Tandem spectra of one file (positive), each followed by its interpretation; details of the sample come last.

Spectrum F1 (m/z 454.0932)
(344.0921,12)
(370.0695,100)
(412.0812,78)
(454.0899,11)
Precursor loses C2H2O to 412.0812. Formula candidates: C26H16NO7+, score 0.44. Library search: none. Eluted at 3389 s.

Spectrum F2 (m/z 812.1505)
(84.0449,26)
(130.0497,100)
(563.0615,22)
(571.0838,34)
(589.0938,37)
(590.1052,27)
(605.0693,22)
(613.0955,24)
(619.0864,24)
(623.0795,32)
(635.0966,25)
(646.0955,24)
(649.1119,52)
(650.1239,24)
Small ions: 130.0497 C5H8NO3+, 84.0449 C4H6NO+. Commonly read as 84.0449 (glutamate or glutamine fragment), though other structures fit. Formula: undetermined. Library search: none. Eluted at 3428 s.

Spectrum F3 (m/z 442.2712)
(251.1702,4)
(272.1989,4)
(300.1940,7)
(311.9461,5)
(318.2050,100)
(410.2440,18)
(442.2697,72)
Ion formula probably C25H36N3O4+. This scan alone may not settle the call. Estimated probability 0.78. Eluted at 3432 s.
Annotated peaks: m/z 272.1989 C18H26NO+ | m/z 300.1940 C19H26NO2+ | m/z 318.2050 C19H28NO3+ | m/z 410.2440 C24H32N3O3+ | m/z 442.2697 C25H36N3O4+ (precursor)

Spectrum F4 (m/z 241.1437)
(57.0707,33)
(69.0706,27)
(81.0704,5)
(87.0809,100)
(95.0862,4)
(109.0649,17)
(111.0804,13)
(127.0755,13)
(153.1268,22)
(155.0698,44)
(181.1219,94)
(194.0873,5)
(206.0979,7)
Ion formula probably C13H21O4+. Estimated probability 0.83. Eluted at 3439 s.
Annotated peaks: m/z 57.0707 C4H9+ | m/z 69.0706 C5H9+ | m/z 81.0704 C6H9+ | m/z 87.0809 C5H11O+ | m/z 95.0862 C7H11+ | m/z 109.0649 C7H9O+ | m/z 111.0804 C7H11O+ | m/z 127.0755 C7H11O2+ | m/z 153.1268 C10H17O+ | m/z 155.0698 C8H11O3+ | m/z 181.1219 C11H17O2+
Chance of each structure for C13H20O4 [M+H]+: 3,3-dimethyl-1,5-dioxacyclotridec-9-ene-6,13-dione, CC1(C)COC(=O)CCC=CCCC(=O)OC1 9% | 5,5-dimethyl-3,7-dioxabicyclo[7.2.2]tridecane-2,8-dione, CC1(C)COC(=O)C2CCC(CC2)C(=O)OC1 4% | something else 87%

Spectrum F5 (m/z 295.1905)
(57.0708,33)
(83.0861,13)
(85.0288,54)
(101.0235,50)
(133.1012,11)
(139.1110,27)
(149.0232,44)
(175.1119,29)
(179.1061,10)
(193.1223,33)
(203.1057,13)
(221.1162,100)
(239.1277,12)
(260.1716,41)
C17H27O4+; most likely C17H26O4 as [M+H]+. No structure assigned. Estimated probability 0.85. Eluted at 3445 s.
Annotated peaks: m/z 57.0708 C4H9+ | m/z 83.0861 C6H11+ | m/z 85.0288 C4H5O2+ | m/z 101.0235 C4H5O3+ | m/z 133.1012 C10H13+ | m/z 139.1110 C9H15O+ | m/z 149.0232 C8H5O3+ | m/z 175.1119 C12H15O+ | m/z 179.1061 C11H15O2+ | m/z 193.1223 C12H17O2+ | m/z 221.1162 C13H17O3+ | m/z 239.1277 C13H19O4+

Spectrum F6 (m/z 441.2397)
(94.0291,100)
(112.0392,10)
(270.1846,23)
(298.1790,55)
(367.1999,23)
Small ions: 112.0392 C5H6NO2+, 94.0291 C5H4NO+. Formula candidates: C25H33N2O5+, score 0.20. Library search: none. Eluted at 3458 s.

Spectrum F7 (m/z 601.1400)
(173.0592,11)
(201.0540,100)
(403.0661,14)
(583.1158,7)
Formula candidates: C25H29O17+, score 0.84. Top candidate: [M+H]+ of C25H28O17. If C25H29O17+: peaks explained: 403.0661 C19H15O10+, 201.0540 C12H9O3+, 173.0592 C11H9O2+. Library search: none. Eluted at 3460 s.

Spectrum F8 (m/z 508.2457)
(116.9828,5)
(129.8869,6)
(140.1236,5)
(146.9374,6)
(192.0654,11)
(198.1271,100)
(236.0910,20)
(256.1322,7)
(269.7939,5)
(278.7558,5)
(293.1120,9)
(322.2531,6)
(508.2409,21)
C28H34N3O6+; most likely C28H33N3O6 as [M+H]+. No structure assigned. Estimated probability 0.87. Eluted at 3465 s.
Annotated peaks: m/z 192.0654 C10H10NO3+ | m/z 198.1271 C14H16N+ | m/z 236.0910 C12H14NO4+ | m/z 256.1322 C16H18NO2+ | m/z 293.1120 C14H17N2O5+ | m/z 508.2409 C28H34N3O6+ (precursor)

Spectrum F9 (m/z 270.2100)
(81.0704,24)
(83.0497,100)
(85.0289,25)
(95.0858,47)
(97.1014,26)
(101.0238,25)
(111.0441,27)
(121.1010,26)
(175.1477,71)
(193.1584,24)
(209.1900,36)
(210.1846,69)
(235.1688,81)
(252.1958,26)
Formula: undetermined. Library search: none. Eluted at 3469 s.

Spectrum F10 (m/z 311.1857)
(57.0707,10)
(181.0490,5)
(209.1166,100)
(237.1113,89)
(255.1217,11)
C17H27O5+; most likely C17H26O5 as [M+H]+. No structure assigned. Estimated probability 0.83. Eluted at 3481 s.
Annotated peaks: m/z 57.0707 C4H9+ | m/z 181.0490 C9H9O4+ | m/z 209.1166 C12H17O3+ | m/z 237.1113 C13H17O4+ | m/z 255.1217 C13H19O5+

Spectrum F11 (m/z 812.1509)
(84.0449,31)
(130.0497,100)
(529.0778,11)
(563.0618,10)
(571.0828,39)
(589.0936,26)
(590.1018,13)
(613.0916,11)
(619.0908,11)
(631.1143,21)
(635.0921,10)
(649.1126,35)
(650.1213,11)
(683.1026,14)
Small ions: 130.0497 C5H8NO3+, 84.0449 C4H6NO+. Commonly read as 84.0449 (glutamate or glutamine fragment), though other structures fit. Formula: undetermined. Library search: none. Eluted at 3482 s.

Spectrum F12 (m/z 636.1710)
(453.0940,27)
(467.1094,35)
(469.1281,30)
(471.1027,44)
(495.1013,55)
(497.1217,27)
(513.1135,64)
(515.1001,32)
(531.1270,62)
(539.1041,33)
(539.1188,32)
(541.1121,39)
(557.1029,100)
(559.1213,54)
The ion is C32H30NO13+. Estimated probability 0.94. Eluted at 3490 s.
Annotated peaks: m/z 453.0940 C27H17O7+ | m/z 467.1094 C28H19O7+ | m/z 469.1281 C28H21O7+ | m/z 471.1027 C19H21NO13+• | m/z 495.1013 C21H21NO13+• | m/z 497.1217 C29H21O8+ | m/z 515.1001 C31H17NO7+• | m/z 531.1270 C29H23O10+ | m/z 539.1041 C26H21NO12+• | m/z 539.1188 C27H23O12+ | m/z 541.1121 C30H21O10+ | m/z 559.1213 C30H23O11+

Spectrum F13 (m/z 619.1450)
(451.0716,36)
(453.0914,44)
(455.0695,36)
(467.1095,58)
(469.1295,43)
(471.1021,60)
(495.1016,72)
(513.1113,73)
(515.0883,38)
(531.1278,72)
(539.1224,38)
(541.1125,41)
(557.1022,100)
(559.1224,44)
The ion is C32H27O13+. This ion alone may not settle the call. Estimated probability 0.92. Eluted at 3490 s.
Annotated peaks: m/z 467.1095 C28H19O7+ | m/z 469.1295 C28H21O7+ | m/z 531.1278 C29H23O10+ | m/z 541.1125 C30H21O10+ | m/z 559.1224 C30H23O11+

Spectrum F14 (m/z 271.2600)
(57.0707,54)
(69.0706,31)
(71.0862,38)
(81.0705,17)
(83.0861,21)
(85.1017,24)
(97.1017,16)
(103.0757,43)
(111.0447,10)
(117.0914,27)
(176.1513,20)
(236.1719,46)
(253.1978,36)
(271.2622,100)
Small ions: 71.0862 C5H11+, 69.0706 C5H9+. Formula: undetermined. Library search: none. Eluted at 3502 s.

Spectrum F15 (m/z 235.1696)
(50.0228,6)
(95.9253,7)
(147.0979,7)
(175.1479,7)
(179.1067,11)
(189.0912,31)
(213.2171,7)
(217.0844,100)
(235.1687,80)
Ion formula probably C15H23O2+. Much of the strong signal is not assigned to this ion. Eluted at 3509 s.

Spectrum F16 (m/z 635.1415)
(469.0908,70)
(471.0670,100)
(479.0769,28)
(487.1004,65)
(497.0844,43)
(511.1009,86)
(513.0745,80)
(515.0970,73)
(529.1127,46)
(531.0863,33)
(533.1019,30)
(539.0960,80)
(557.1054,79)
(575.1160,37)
C32H27O14+; most likely C32H26O14 as [M+H]+. No structure assigned. Estimated probability 0.99. Eluted at 3547 s.
Annotated peaks: m/z 469.0908 C27H17O8+ | m/z 487.1004 C27H19O9+ | m/z 497.0844 C28H17O9+ | m/z 511.1009 C29H19O9+ | m/z 515.0970 C28H19O10+ | m/z 529.1127 C29H21O10+ | m/z 539.0960 C30H19O10+ | m/z 557.1054 C30H21O11+ | m/z 575.1160 C30H23O12+
Chance of each structure for C32H26O14 [M+H]+: Actinorhodin, CC1OC(CC(=O)O)Cc2c(O)c3c(c(O)c21)C(=O)C(C1=CC(=O)c2c(O)c4c(c(O)c2C1=O)C(C)OC(CC(=O)O)C4)=CC3=O 26% | CC1OC(CC(=O)O)Cc2c1c(O)c1c(O)cc(-c3cc(=O)c4c(=O)c5c(c(=O)c=4c3=O)CC(CC(=O)O)OC5C)c(O)c1c2O 4% | something else 70%

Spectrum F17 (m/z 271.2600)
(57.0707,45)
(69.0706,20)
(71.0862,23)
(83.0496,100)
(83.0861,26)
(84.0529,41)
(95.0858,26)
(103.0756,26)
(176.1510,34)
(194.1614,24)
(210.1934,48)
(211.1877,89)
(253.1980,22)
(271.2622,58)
Small ions: 71.0862 C5H11+, 69.0706 C5H9+. Formula: undetermined. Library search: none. Eluted at 3573 s.

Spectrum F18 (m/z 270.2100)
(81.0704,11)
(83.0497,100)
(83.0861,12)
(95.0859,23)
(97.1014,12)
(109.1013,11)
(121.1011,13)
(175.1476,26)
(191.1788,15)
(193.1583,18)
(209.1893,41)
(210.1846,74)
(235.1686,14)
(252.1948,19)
Formula: undetermined. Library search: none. Eluted at 3574 s.

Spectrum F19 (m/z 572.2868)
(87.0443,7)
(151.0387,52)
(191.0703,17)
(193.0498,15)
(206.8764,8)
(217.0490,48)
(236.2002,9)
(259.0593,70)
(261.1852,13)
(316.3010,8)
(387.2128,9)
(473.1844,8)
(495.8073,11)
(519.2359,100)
Small ions: 87.0443 C4H7O2+. Formula candidates: C31H42NO9+, score 0.35. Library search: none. Eluted at 3576 s.

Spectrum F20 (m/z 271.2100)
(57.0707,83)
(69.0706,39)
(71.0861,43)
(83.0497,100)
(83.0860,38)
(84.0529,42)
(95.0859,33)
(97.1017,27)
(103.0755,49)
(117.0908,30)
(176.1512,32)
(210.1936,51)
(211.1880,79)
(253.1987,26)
Ion formula probably C15H28NO3+. The selected precursor is its M+1 isotope peak. Estimated probability 0.64. Eluted at 3577 s.

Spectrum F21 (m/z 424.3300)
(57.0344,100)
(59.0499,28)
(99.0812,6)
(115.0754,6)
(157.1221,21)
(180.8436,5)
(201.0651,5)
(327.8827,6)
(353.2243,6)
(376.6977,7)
Small ions: 157.1221 C9H17O2+, 115.0754 C6H11O2+, 99.0812 C6H11O+, 59.0499 C3H7O+. Formula: undetermined. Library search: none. Eluted at 3599 s.

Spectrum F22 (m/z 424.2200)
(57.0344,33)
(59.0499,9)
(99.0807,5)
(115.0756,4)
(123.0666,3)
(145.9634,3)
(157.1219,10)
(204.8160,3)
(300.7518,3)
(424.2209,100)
Small ions: 115.0756 C6H11O2+, 99.0807 C6H11O+, 59.0499 C3H7O+. Formula: undetermined. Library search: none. Eluted at 3607 s.

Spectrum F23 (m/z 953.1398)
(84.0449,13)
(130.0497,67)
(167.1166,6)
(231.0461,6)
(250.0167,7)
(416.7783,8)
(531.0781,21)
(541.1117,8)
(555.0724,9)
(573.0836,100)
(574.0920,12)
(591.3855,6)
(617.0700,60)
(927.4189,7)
Small ions: 130.0497 C5H8NO3+, 84.0449 C4H6NO+. Formula: undetermined. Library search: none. Eluted at 3612 s.

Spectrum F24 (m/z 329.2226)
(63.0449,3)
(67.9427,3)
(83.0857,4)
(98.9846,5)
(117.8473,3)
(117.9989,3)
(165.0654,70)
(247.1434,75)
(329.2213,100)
Formula candidates: C20H29N2O2+, score 0.85. Top candidate: [M+H]+ of C20H28N2O2. If C20H29N2O2+: peaks explained: 247.1434 C14H19N2O2+, 165.0654 C8H9N2O2+, 83.0857 C6H11+, 63.0449 C2H7O2+. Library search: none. Eluted at 3630 s.

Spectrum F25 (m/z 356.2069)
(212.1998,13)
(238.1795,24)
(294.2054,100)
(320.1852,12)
C18H30NO6+; most likely C18H29NO6 as [M+H]+. No structure assigned. Estimated probability 0.80. Eluted at 3659 s.
Annotated peaks: m/z 212.1998 C13H26NO+ | m/z 238.1795 C14H24NO2+ | m/z 294.2054 C17H28NO3+ | m/z 320.1852 C18H26NO4+

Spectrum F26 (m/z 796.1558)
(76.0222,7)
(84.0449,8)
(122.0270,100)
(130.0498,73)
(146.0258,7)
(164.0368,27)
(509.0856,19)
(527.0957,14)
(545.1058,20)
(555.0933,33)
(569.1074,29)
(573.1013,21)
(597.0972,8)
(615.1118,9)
Ion formula probably C37H34NO17S+. Estimated probability 0.53. Eluted at 3660 s.
Annotated peaks: m/z 76.0222 C2H6NS+ | m/z 84.0449 C4H6NO+ | m/z 122.0270 C3H8NO2S+ | m/z 130.0498 C5H8NO3+ | m/z 146.0258 C5H8NO2S+ | m/z 164.0368 C5H10NO3S+ | m/z 509.0856 C29H17O9+ | m/z 527.0957 C29H19O10+ | m/z 545.1058 C29H21O11+ | m/z 597.0972 C36H21O7S+

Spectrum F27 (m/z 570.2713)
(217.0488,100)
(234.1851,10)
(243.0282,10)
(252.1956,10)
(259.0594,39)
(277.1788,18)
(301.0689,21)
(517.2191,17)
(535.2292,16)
Formula candidates: C31H40NO9+, score 0.38. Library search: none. Eluted at 3669 s.

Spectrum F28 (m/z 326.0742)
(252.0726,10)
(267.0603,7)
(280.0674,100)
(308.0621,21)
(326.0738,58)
The ion is C18H13O6+. The selected precursor is its M+1 isotope peak. Eluted at 3685 s.

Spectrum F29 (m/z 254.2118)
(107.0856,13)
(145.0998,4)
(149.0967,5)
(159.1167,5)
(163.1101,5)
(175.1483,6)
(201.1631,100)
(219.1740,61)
C15H28NO2+; most likely C15H24O2 as [M+NH4]+. No structure assigned. Estimated probability 0.86. Eluted at 3694 s.
Annotated peaks: m/z 107.0856 C8H11+ | m/z 159.1167 C12H15+ | m/z 175.1483 C13H19+ | m/z 201.1631 C15H21+ | m/z 219.1740 C15H23O+

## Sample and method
Organism or sample type: Streptomyces coelicolor
Instrument: Diones UltiMate 3000
Preparation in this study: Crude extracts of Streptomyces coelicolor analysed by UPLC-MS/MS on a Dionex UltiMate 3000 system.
Project: Streptomyces data August 2019
Repository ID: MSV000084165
